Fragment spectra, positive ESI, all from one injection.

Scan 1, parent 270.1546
[88.0462, 54]
[89.0579, 214]
[103.0382, 390] (C4H7O3+)
[116.9969, 70]
[121.0490, 64] (C4H9O4+)
[121.0872, 86]
[131.0690, 230] (C6H11O3+)
[133.0854, 399] (C6H13O3+)
[135.1029, 67]
[147.0636, 64]
[177.1133, 61]
[191.0948, 77]
[192.8420, 57]
[192.9279, 80]
[195.1212, 204] (C8H19O5+ (loss of C2H5NO2))
[206.1086, 73]
[207.1270, 281]
[208.1013, 166]
[209.0955, 77]
[210.9101, 77]
[234.0751, 86]
[235.1223, 297]
[238.8988, 93]
[239.1556, 147]
[251.1301, 51]
[253.1284, 999] (C10H21O7+ (loss of NH3))
[254.1233, 201] (C9H20NO7+ (loss of CH4))
[264.0845, 89]
[270.1553, 67] (C10H24NO7+ (precursor))
Interpretation: Ion formula probably C10H24NO7+. RT 106 s.

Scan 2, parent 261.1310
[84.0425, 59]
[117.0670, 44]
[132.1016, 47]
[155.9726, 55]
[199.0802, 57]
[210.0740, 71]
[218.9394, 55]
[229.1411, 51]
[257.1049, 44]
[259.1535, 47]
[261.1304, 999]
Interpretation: Ion formula probably C10H22NaO6+. Another ion of the same compound would help confirm this. RT 101 s.

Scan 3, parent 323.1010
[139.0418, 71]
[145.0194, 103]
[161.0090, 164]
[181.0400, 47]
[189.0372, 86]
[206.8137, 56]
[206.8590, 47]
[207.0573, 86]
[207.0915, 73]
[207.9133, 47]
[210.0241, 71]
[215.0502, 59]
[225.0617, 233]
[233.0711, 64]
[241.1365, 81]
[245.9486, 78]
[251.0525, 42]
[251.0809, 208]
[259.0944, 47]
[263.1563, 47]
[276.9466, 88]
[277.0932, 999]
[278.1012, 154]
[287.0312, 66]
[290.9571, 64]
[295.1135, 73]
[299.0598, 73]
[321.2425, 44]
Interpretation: Ion formula probably C18H15N2O4+. A better scan would help confirm this. RT 107 s.

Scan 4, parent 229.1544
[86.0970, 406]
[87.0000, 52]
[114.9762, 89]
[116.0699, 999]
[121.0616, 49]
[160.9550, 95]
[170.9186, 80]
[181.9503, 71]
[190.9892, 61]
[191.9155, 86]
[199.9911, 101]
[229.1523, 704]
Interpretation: Tentative formulas, best first: C11H21N2O3+ (score 0.30, explains 40%). By mass alone: 116.0699 C5H10NO2+, 86.0970 C5H12N+. Commonly read as 86.0970 (leucine or isoleucine immonium), though other structures fit. RT 111 s.

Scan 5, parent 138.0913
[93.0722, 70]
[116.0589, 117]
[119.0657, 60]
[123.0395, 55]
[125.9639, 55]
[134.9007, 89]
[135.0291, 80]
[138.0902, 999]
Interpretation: Ion formula probably C8H12NO+. RT 44 s.

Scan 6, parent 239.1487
[89.0590, 999] (C4H9O2+)
[107.0698, 60] (C4H11O3+)
[133.0838, 553]
[150.9133, 97]
[151.0943, 48]
[153.0346, 77]
[159.0088, 63]
[165.0564, 77]
[166.0040, 104]
[177.1134, 125]
[195.1116, 82]
[210.9448, 63]
[239.1474, 922] (C10H23O6+ (precursor))
Interpretation: [M+H]+ of C10H22O6; best candidate, uncertain: pentaethylene glycol, OCCOCCOCCOCCOCCO. RT 104 s.
Candidates for C10H22O6 [M+H]+, with the chance of each: pentaethylene glycol, OCCOCCOCCOCCOCCO: 56%; other: 44%

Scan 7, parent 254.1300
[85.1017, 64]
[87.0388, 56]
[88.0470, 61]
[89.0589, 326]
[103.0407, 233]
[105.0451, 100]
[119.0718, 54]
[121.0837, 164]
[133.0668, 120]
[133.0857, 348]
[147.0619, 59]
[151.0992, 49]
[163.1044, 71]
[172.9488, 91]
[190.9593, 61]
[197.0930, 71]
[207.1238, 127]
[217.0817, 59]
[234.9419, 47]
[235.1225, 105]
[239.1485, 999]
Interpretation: By mass alone: 85.1017 C6H13+. RT 109 s.

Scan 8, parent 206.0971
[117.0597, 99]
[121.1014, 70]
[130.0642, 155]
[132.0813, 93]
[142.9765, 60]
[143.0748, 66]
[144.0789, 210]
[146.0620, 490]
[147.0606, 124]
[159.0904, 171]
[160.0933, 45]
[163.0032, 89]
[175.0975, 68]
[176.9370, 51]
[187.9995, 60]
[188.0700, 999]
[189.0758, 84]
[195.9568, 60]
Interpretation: By mass alone: 130.0642 C9H8N+. Commonly read as 130.0642 (indole methylene), though other structures fit. RT 86 s.

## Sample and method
Source: Homo sapiens
Acquired on: maXis
Study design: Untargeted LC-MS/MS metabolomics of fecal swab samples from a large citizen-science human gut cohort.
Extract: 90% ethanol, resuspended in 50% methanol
Material: feces
Title: AmericanGut3K dataset
